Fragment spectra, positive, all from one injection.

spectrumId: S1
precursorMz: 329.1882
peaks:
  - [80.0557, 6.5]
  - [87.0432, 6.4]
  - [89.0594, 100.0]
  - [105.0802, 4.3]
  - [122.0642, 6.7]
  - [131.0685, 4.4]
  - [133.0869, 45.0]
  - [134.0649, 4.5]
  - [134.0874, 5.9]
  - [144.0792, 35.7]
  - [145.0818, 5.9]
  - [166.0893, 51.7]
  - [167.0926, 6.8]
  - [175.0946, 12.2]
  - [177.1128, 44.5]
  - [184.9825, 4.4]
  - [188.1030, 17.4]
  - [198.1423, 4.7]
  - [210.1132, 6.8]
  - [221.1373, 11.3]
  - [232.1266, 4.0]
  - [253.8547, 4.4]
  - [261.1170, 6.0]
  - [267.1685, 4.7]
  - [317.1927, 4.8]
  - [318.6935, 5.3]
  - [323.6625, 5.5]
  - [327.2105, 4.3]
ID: Ion formula probably C19H25N2O3+. A better scan would help confirm this. (p = 0.63). RT = 178 s

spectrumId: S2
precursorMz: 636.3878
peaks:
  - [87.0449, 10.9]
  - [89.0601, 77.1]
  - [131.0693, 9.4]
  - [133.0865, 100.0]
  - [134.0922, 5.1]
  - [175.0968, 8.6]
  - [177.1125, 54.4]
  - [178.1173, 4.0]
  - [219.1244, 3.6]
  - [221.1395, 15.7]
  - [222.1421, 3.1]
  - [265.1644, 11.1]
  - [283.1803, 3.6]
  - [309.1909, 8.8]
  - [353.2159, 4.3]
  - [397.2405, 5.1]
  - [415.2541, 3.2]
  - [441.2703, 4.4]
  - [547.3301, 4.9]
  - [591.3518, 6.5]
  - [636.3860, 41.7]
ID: Fragments with one fitting formula: 133.0865 C6H13O3+, 89.0601 C4H9O2+, 87.0449 C4H7O2+. Formula: undetermined. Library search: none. RT = 178 s

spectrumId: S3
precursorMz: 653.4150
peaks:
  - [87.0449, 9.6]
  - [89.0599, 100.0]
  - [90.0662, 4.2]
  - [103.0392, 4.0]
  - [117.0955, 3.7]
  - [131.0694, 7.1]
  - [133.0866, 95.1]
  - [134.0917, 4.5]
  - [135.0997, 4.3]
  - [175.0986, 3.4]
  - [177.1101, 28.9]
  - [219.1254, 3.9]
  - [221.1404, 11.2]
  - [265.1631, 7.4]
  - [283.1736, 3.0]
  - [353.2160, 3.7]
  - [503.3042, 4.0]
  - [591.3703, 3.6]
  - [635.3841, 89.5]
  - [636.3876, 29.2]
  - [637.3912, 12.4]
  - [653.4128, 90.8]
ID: Fragments with one fitting formula: 133.0866 C6H13O3+, 89.0599 C4H9O2+, 87.0449 C4H7O2+. Formula: undetermined. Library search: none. RT = 179 s

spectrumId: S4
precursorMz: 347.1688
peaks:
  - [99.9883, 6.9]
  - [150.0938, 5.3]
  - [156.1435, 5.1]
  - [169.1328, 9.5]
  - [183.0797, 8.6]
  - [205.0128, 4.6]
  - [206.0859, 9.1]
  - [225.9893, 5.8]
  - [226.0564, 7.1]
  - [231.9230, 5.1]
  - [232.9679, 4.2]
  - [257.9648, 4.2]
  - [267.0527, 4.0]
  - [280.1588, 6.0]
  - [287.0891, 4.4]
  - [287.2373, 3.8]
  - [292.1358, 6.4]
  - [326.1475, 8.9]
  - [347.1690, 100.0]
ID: Ion formula probably C16H27O8+. A better scan would help confirm this. RT = 181 s

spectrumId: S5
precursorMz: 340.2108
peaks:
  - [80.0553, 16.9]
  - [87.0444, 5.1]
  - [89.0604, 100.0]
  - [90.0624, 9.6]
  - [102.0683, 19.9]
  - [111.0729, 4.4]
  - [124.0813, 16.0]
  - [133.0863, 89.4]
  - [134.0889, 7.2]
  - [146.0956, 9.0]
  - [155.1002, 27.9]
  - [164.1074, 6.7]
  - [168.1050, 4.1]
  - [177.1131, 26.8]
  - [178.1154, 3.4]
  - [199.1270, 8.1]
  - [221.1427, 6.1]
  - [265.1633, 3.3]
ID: Fragments with one fitting formula: 133.0863 C6H13O3+, 89.0604 C4H9O2+, 87.0444 C4H7O2+. Candidate ion formulas, none certain: C18H30NO5+ 0.27. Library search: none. RT = 182 s

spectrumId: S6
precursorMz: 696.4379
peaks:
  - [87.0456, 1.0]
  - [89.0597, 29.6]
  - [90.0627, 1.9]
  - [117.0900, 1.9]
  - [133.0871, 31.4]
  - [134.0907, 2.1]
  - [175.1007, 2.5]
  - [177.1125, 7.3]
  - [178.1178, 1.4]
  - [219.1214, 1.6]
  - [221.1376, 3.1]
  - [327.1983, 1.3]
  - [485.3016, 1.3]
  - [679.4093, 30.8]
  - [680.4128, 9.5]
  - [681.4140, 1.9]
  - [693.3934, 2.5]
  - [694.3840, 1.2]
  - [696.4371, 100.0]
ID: Likely HO-PEG15-OH, OCCOCCOCCOCCOCCOCCOCCOCCOCCOCCOCCOCCOCCOCCOCCO (C30H62O16, [M+NH4]+). Class: Organooxygen compounds. A better scan would help confirm this. (p = 0.80). RT = 183 s.
Chance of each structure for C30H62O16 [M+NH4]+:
- HO-PEG15-OH, OCCOCCOCCOCCOCCOCCOCCOCCOCCOCCOCCOCCOCCOCCOCCO, p=80%
- none of these, p=20%

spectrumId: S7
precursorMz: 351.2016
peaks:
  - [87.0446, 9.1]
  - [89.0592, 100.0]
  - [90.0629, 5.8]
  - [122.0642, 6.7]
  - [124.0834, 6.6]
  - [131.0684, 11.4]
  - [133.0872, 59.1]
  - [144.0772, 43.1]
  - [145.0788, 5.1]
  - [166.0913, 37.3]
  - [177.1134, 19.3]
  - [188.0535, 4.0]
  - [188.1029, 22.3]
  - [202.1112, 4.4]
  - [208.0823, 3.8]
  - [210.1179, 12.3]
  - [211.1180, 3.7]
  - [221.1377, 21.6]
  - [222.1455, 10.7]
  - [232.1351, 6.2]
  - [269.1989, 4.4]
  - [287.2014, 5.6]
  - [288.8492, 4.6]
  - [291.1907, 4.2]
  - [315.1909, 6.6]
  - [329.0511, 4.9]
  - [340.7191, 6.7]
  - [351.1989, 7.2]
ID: Ion C16H31O8+, likely [M+H]+ of C16H30O8; structure open. A better scan would help confirm this. (p = 0.72). RT = 183 s

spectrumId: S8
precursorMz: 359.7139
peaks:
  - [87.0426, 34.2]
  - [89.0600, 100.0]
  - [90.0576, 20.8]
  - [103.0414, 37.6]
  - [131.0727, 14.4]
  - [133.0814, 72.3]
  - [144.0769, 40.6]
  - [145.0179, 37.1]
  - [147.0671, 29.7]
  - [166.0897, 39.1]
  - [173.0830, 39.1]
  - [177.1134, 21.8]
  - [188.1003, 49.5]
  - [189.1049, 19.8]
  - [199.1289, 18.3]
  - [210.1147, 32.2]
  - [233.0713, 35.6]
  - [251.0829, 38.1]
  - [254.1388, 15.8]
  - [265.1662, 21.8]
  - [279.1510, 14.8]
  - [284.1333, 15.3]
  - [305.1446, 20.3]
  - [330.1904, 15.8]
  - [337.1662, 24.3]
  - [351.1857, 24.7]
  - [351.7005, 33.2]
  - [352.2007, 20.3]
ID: Fragments with one fitting formula: 144.0769 C5H10N3O2+, 89.0600 C4H9O2+. Formula: undetermined. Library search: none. RT = 184 s

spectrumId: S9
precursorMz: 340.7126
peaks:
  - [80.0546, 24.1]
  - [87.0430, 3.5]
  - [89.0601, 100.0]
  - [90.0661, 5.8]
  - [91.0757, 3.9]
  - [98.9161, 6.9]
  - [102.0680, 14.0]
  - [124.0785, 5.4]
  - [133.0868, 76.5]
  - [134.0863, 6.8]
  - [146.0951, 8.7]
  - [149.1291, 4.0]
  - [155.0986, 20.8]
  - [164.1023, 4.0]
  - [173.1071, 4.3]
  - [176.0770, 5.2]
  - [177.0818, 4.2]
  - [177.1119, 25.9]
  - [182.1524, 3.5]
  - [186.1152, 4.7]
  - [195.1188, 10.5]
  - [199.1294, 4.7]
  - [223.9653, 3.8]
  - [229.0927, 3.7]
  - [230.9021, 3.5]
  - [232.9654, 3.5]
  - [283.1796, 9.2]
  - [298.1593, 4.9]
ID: Fragments with one fitting formula: 133.0868 C6H13O3+, 89.0601 C4H9O2+. Formula: undetermined. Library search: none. RT = 184 s

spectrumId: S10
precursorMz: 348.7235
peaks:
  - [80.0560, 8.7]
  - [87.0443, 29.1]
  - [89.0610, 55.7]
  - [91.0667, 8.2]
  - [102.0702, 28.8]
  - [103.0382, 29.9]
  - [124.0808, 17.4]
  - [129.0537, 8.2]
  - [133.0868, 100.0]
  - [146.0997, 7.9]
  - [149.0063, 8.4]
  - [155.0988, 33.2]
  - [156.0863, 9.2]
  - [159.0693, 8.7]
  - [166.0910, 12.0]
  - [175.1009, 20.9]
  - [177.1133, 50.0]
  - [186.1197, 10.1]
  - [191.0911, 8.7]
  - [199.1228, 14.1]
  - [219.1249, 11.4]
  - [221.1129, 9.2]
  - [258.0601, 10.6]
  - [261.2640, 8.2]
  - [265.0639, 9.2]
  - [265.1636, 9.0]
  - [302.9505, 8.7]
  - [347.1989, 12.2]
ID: Fragments with one fitting formula: 133.0868 C6H13O3+, 87.0443 C4H7O2+. Formula: undetermined. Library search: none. RT = 184 s

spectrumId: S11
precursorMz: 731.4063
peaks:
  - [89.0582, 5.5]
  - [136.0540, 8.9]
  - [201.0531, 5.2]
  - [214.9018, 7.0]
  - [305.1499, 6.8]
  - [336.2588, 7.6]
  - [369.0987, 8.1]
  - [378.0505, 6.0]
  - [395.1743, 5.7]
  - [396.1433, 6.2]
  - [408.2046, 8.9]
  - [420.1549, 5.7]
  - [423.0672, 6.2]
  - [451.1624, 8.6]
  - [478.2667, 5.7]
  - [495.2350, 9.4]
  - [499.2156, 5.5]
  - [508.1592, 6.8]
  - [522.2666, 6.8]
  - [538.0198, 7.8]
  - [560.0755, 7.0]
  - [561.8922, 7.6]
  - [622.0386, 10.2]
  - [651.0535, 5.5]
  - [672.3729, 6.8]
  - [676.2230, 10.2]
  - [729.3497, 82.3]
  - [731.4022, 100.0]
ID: Ion formula probably C31H64NaO17+. This ion alone may not settle the call. RT = 185 s

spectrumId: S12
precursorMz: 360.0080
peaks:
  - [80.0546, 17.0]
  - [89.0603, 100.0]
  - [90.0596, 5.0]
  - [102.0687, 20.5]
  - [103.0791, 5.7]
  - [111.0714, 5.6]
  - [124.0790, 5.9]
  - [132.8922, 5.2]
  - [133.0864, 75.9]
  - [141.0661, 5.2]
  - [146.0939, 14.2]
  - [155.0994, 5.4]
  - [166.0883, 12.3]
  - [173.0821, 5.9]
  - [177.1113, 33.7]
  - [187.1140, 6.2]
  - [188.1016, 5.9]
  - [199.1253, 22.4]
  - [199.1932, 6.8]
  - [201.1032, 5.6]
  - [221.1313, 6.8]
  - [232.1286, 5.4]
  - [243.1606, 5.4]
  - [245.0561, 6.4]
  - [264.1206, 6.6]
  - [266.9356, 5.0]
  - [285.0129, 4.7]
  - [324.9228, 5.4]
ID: Fragments with one fitting formula: 141.0661 C6H9N2O2+, 133.0864 C6H13O3+, 89.0603 C4H9O2+. Formula: undetermined. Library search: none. RT = 185 s

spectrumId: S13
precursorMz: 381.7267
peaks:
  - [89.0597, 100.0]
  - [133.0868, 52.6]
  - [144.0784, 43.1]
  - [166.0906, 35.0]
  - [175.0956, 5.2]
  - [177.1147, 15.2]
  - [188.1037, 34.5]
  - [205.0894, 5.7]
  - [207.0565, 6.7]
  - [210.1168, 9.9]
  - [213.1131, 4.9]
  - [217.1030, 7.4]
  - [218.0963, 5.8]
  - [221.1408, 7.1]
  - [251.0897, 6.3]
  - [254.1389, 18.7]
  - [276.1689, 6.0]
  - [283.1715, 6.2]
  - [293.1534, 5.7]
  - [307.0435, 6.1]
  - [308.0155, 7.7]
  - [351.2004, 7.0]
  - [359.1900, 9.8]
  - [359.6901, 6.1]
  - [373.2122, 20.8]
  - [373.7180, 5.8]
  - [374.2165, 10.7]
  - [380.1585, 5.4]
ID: Fragments with one fitting formula: 133.0868 C6H13O3+, 89.0597 C4H9O2+. Formula: undetermined. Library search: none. RT = 187 s

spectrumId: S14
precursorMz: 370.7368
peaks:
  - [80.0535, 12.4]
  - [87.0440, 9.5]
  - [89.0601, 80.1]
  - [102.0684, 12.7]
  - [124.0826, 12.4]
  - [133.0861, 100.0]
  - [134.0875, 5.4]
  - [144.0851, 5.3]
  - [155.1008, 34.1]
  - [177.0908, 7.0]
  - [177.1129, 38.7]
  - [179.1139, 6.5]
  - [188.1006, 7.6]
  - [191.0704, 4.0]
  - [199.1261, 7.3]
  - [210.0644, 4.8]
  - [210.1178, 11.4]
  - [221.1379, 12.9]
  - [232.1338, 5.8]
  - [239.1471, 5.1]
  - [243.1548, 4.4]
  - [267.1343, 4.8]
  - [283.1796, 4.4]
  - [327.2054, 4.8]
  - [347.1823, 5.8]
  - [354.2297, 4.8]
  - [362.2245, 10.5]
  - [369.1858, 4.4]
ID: Fragments with one fitting formula: 89.0601 C4H9O2+, 87.0440 C4H7O2+. Formula: undetermined. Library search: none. RT = 187 s

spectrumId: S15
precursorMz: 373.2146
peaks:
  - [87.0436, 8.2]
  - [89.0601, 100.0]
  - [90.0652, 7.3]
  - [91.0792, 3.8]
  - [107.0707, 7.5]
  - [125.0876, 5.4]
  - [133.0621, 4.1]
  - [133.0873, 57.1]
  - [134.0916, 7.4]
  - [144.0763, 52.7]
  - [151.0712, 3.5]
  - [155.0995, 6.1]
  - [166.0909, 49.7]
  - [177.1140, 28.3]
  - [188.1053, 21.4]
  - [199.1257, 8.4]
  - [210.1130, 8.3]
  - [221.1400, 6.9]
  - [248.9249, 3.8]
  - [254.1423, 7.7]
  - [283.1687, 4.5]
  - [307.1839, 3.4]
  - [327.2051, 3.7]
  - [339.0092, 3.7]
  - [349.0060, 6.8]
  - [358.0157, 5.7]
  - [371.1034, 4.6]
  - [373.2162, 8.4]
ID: Reads as magnesium adduct ion (MgC11H33N4O8+). (p = 0.58). RT = 187 s

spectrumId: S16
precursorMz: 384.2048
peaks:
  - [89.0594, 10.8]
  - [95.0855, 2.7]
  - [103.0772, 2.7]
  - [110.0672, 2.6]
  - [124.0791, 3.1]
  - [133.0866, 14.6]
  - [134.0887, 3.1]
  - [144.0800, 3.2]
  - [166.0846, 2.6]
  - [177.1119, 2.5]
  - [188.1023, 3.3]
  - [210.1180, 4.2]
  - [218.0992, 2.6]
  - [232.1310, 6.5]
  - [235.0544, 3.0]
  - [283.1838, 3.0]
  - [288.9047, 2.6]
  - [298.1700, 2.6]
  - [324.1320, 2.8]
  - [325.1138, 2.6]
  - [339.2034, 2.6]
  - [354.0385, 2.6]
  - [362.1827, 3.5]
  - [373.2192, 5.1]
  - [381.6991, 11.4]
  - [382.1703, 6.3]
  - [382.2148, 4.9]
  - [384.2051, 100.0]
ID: Fragments with one fitting formula: 133.0866 C6H13O3+, 95.0855 C7H11+, 89.0594 C4H9O2+. Formula: undetermined. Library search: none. RT = 188 s

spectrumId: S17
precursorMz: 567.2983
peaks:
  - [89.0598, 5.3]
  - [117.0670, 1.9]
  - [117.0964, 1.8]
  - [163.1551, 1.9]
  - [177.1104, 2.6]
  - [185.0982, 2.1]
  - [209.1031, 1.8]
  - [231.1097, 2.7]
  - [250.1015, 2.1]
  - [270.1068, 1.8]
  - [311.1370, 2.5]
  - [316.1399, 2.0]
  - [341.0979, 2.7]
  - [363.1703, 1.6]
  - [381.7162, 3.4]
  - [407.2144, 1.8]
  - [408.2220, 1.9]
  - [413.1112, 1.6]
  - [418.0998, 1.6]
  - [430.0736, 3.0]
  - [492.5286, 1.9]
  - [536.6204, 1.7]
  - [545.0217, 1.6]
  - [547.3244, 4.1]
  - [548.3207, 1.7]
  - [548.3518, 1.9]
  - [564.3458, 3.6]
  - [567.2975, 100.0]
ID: Ion formula probably C24H48NaO13+. This ion alone may not settle the call. RT = 188 s

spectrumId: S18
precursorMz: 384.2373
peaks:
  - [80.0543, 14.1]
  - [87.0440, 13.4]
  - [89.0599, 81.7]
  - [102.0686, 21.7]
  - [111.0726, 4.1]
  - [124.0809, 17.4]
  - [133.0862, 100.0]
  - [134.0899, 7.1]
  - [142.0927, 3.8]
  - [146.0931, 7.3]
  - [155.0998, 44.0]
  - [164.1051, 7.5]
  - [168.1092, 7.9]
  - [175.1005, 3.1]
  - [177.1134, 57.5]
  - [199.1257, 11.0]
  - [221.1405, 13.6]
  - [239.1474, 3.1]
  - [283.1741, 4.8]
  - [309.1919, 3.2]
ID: Ion formula probably C20H34NO6+. A better scan would help confirm this. (p = 0.81). RT = 189 s

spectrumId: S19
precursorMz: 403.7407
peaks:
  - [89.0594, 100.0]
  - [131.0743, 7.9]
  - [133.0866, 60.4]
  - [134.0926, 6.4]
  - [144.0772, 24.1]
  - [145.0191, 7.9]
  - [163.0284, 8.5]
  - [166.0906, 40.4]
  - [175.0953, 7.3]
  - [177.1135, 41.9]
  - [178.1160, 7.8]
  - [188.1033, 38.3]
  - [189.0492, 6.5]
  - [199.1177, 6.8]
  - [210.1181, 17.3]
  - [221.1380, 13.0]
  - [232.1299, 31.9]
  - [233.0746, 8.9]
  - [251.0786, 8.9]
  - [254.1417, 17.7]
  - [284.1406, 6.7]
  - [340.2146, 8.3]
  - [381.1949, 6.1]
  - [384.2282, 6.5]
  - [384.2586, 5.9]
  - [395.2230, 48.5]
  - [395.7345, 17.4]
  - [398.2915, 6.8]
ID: Fragments with one fitting formula: 133.0866 C6H13O3+, 89.0594 C4H9O2+. Formula: undetermined. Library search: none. RT = 190 s

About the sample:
Sample origin: Homo sapiens
MS platform: maXis
Preparation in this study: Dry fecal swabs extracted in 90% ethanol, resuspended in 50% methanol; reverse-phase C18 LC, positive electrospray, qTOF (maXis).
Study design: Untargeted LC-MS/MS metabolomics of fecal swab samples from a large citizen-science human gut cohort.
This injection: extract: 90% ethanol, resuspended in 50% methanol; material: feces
Data set: AmericanGut3K dataset
Repository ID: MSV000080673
